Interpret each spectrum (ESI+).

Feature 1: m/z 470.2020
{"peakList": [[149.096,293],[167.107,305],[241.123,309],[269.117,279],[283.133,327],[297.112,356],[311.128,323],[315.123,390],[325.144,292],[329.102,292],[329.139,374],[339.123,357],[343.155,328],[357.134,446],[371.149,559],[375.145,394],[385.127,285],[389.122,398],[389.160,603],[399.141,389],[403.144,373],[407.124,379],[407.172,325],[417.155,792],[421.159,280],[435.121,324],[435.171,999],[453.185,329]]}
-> Ion C22H32NO10+, likely [M+NH4]+ of C22H28O10; structure open. Confidence 0.92. Observed at 4.7 min.
Peak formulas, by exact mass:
  417.155 C22H25O8+ loss of 2 H2O + NH3
  389.160 C21H25O7+ loss of CH7NO3
  375.145 C20H23O7+ loss of C2H9NO3
  371.149 C21H23O6+ loss of CH9NO4
  357.134 C20H21O6+
  343.155 C20H23O5+
  339.123 C20H19O5+
  329.139 C19H21O5+
  325.144 C20H21O4+
  311.128 C19H19O4+
  241.123 C16H17O2+
  167.107 C10H15O2+
  149.096 C10H13O+

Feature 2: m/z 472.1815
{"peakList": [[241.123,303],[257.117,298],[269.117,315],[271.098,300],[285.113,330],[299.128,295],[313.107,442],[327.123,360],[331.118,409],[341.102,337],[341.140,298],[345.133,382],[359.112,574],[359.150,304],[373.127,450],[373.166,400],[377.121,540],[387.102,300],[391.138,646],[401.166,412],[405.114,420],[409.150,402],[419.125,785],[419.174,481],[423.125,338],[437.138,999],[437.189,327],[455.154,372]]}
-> Ion C21H30NO11+, likely [M+NH4]+ of C21H26O11; structure open. Confidence 0.98. Observed at 4.5 min.
Peak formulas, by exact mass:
  455.154 C21H27O11+ loss of NH3
  409.150 C20H25O9+ loss of CH5NO2
  391.138 C20H23O8+ loss of CH7NO3
  359.150 C20H23O6+
  359.112 C19H19O7+
  345.133 C19H21O6+
  341.140 C20H21O5+
  341.102 C19H17O6+
  331.118 C18H19O6+
  327.123 C19H19O5+
  313.107 C18H17O5+
  299.128 C18H19O4+
  257.117 C16H17O3+
  241.123 C16H17O2+

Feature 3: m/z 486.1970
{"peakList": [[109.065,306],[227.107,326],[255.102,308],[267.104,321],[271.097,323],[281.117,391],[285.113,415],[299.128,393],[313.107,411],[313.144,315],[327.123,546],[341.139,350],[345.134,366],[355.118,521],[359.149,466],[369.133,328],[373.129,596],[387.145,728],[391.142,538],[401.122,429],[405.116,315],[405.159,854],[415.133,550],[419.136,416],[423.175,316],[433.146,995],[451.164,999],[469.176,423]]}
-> The ion is C22H32NO11+. Confidence 1.00. Observed at 4.5 min.
Peak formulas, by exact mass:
  423.175 C17H29NO11+•
  387.145 C21H23O7+ loss of CH9NO4
  373.129 C20H21O7+
  369.133 C21H21O6+
  359.149 C20H23O6+
  355.118 C20H19O6+
  345.134 C19H21O6+
  341.139 C20H21O5+
  327.123 C19H19O5+
  313.144 C19H21O4+
  267.104 C20H13N+•
  255.102 C16H15O3+
  227.107 C15H15O2+
  109.065 C7H9O+

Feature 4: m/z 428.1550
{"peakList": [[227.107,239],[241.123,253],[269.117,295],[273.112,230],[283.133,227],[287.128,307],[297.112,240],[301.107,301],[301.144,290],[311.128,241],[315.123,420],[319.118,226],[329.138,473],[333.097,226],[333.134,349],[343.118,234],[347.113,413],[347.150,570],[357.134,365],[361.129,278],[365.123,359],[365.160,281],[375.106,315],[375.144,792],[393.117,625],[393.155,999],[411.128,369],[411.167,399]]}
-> Ion C19H26NO10+, likely [M+NH4]+ of C19H22O10; structure open. Confidence 0.89. Observed at 4.4 min.
Peak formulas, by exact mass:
  365.123 C18H21O8+ loss of CH5NO2
  347.113 C18H19O7+ loss of CH7NO3
  333.134 C18H21O6+ loss of CH5NO4
  333.097 C17H17O7+ loss of C2H9NO3
  319.118 C17H19O6+
  315.123 C18H19O5+
  301.144 C18H21O4+
  301.107 C17H17O5+
  297.112 C18H17O4+
  287.128 C17H19O4+
  283.133 C18H19O3+
  273.112 C16H17O4+
  269.117 C17H17O3+
  241.123 C16H17O2+
  227.107 C15H15O2+

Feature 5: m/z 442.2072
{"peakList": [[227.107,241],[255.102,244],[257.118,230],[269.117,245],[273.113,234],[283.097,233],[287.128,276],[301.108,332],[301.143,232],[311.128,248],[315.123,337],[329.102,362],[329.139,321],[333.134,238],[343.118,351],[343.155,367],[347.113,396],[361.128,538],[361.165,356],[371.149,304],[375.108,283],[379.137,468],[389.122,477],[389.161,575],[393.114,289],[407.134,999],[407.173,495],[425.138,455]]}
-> Ion C21H32NO9+, likely [M+NH4]+ of C21H28O9; structure open. Confidence 0.91. Observed at 4.6 min.
Peak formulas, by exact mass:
  389.161 C21H25O7+ loss of 2 H2O + NH3
  371.149 C21H23O6+ loss of H9NO3
  361.165 C20H25O6+ loss of CH7NO3
  361.128 C19H21O7+ loss of C2H11NO2
  347.113 C18H19O7+ loss of C3H13NO2
  343.155 C20H23O5+ loss of CH9NO4
  343.118 C19H19O6+ loss of C2H13NO3
  333.134 C18H21O6+
  329.139 C19H21O5+
  329.102 C18H17O6+
  315.123 C18H19O5+
  311.128 C19H19O4+
  301.143 C18H21O4+
  227.107 C15H15O2+

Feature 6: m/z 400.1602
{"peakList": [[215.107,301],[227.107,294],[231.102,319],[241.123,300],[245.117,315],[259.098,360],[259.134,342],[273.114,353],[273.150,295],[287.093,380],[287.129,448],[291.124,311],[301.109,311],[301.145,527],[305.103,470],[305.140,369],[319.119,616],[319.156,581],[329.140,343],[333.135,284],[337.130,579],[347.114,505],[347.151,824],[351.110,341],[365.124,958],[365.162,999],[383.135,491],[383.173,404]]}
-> Ion C18H26NO9+, likely [M+NH4]+ of C18H22O9; structure open. Observed at 4.7 min.

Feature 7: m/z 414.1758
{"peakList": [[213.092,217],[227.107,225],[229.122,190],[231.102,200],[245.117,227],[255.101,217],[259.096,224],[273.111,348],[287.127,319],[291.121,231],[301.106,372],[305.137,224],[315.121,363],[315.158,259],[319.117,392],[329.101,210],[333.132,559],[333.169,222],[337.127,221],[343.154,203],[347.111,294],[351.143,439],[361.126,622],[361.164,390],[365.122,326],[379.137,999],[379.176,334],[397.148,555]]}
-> Ion C19H28NO9+, likely [M+NH4]+ of C19H24O9; structure open. Observed at 4.8 min.

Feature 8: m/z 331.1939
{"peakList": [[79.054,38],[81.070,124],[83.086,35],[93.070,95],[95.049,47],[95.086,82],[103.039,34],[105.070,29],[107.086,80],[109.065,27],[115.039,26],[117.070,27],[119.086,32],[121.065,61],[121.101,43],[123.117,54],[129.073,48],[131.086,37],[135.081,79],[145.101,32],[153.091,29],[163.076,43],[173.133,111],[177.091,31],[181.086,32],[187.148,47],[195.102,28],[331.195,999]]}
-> Tentative formulas, best first: C17H31O4S+ (score 0.54, explains 100%). If right, neutral C17H30O4S, [M+H]+. If C17H31O4S+: assigned ions: 195.102 C11H15O3+, 187.148 C14H19+, 181.086 C10H13O3+, 177.091 C11H13O2+, 173.133 C13H17+, 163.076 C10H11O2+, 153.091 C9H13O2+, 145.101 C11H13+, 135.081 C9H11O+, 131.086 C10H11+, 129.073 C7H13S+, 123.117 C9H15+, 121.101 C9H13+, 121.065 C8H9O+, 119.086 C9H11+, 117.070 C9H9+, 115.039 C5H7O3+, 109.065 C7H9O+, 107.086 C8H11+, 105.070 C8H9+, 103.039 C4H7O3+, 95.086 C7H11+, 95.049 C6H7O+, 93.070 C7H9+, 83.086 C6H11+, 81.070 C6H9+, 79.054 C6H7+. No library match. Observed at 4.7 min.

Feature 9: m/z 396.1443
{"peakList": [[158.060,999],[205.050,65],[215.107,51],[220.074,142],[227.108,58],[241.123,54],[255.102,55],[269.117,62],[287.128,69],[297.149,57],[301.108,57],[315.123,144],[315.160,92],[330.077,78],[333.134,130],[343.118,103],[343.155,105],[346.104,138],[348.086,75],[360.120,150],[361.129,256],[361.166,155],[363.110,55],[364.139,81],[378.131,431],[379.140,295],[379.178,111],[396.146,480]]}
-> Ion C22H22NO6+, likely [M+H]+ of C22H21NO6; structure open. Observed at 4.5 min.

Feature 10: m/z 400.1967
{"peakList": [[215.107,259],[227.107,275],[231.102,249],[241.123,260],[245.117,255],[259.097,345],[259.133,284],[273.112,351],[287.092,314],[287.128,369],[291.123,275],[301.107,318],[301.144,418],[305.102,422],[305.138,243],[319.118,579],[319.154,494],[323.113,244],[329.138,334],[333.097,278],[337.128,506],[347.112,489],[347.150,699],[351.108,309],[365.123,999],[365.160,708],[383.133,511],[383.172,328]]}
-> Ion C19H30NO8+, likely [M+NH4]+ of C19H26O8; structure open. Confidence 0.95. Observed at 4.5 min.
Peak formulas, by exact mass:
  365.160 C19H25O7+ loss of H2O + NH3
  347.150 C19H23O6+ loss of 2 H2O + NH3
  337.128 C17H21O7+ loss of C2H9NO
  329.138 C19H21O5+ loss of H9NO3
  323.113 C16H19O7+ loss of C3H11NO
  319.154 C18H23O5+ loss of CH7NO3
  319.118 C17H19O6+ loss of C2H11NO2
  305.138 C17H21O5+ loss of C2H9NO3
  305.102 C16H17O6+ loss of C3H13NO2
  301.144 C18H21O4+ loss of CH9NO4
  301.107 C17H17O5+ loss of C2H13NO3
  291.123 C16H19O5+
  287.128 C17H19O4+
  287.092 C16H15O5+
  273.112 C16H17O4+
  259.133 C16H19O3+
  241.123 C16H17O2+
  215.107 C14H15O2+

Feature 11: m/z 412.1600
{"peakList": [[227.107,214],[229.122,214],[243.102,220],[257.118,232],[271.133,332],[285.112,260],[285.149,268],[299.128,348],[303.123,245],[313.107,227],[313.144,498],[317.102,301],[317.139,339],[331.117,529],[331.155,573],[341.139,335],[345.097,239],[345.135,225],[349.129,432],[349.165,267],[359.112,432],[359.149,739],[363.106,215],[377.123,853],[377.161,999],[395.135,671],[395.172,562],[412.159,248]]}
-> Ion C19H26NO9+, likely [M+NH4]+ of C19H22O9; structure open. Confidence 0.88. Observed at 4.6 min.
Peak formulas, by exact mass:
  412.159 C19H26NO9+ (precursor)
  395.135 C19H23O9+ loss of NH3
  377.123 C19H21O8+ loss of H2O + NH3
  359.112 C19H19O7+ loss of 2 H2O + NH3
  349.129 C18H21O7+ loss of CH5NO2
  345.097 C18H17O7+ loss of CH9NO2
  331.117 C18H19O6+ loss of CH7NO3
  317.139 C18H21O5+ loss of CH5NO4
  317.102 C17H17O6+ loss of C2H9NO3
  313.107 C18H17O5+ loss of CH9NO4
  303.123 C17H19O5+
  299.128 C18H19O4+
  285.149 C18H21O3+
  285.112 C17H17O4+
  271.133 C17H19O3+
  257.118 C16H17O3+
  243.102 C15H15O3+
  229.122 C15H17O2+
  227.107 C15H15O2+

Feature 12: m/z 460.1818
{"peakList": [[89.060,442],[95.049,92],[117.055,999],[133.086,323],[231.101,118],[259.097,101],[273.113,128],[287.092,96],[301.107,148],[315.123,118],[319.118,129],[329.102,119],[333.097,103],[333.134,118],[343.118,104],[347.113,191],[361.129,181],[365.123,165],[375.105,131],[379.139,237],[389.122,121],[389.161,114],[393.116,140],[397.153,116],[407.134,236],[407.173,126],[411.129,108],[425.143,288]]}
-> Ion C20H30NO11+, likely [M+NH4]+ of C20H26O11; structure open. Confidence 0.76. Observed at 4.4 min.
Peak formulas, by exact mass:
  411.129 C19H23O10+ loss of CH7NO
  407.134 C20H23O9+ loss of 2 H2O + NH3
  379.139 C19H23O8+ loss of CH7NO3
  365.123 C18H21O8+ loss of C2H9NO3
  361.129 C19H21O7+ loss of CH9NO4
  347.113 C18H19O7+
  343.118 C19H19O6+
  333.134 C18H21O6+
  333.097 C17H17O7+
  329.102 C18H17O6+
  319.118 C17H19O6+
  315.123 C18H19O5+
  301.107 C17H17O5+
  231.101 C14H15O3+
  133.086 C6H13O3+
  117.055 C5H9O3+
  95.049 C6H7O+
  89.060 C4H9O2+

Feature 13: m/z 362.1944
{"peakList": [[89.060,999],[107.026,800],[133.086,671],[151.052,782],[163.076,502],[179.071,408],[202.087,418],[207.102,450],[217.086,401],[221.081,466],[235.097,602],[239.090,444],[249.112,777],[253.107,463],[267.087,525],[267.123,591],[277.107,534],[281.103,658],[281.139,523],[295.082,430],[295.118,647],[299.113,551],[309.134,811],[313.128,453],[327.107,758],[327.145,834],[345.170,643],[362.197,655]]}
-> Reads as calcium adduct ion (CaC12H33N3O5Na+). Confidence 0.67. Observed at 4.7 min.

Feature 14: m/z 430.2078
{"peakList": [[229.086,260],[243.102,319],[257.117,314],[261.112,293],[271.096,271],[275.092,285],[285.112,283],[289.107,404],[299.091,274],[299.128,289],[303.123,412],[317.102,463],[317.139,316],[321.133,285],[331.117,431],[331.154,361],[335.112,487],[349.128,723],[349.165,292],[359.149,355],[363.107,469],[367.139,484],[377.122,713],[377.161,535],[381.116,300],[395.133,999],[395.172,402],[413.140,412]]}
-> Ion C20H32NO9+, likely [M+NH4]+ of C20H28O9; structure open. Confidence 0.76. Observed at 4.5 min.
Peak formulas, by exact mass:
  377.161 C20H25O7+ loss of 2 H2O + NH3
  367.139 C18H23O8+ loss of C2H9NO
  359.149 C20H23O6+ loss of H9NO3
  349.165 C19H25O6+ loss of CH7NO3
  349.128 C18H21O7+ loss of C2H11NO2
  335.112 C17H19O7+ loss of C3H13NO2
  331.154 C19H23O5+ loss of CH9NO4
  331.117 C18H19O6+ loss of C2H13NO3
  321.133 C17H21O6+
  317.139 C18H21O5+
  317.102 C17H17O6+
  303.123 C17H19O5+
  299.128 C18H19O4+
  299.091 C17H15O5+
  285.112 C17H17O4+
  229.086 C14H13O3+

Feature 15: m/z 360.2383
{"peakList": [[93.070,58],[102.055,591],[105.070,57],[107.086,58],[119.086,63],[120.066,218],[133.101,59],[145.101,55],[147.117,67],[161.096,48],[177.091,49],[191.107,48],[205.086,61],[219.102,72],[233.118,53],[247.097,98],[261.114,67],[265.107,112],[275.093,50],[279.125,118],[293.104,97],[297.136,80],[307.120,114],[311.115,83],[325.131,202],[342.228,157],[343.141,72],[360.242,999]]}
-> Neutral losses: H2O to 342.228. Low-mass fragments fit 147.117 C11H15+, 145.101 C11H13+, 133.101 C10H13+, 120.066 C4H10NO3+, 119.086 C9H11+, 107.086 C8H11+, 105.070 C8H9+, 102.055 C4H8NO2+, 93.070 C7H9+. Formula: undetermined. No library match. Observed at 4.7 min.

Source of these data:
Source given for the study: Ocean Environmental Samples
Instrument: Q Exactive
Sample metadata: method: Q Exactive LC-MS
Data set: 220420 PlumesBlooms EnvMetabOrbi
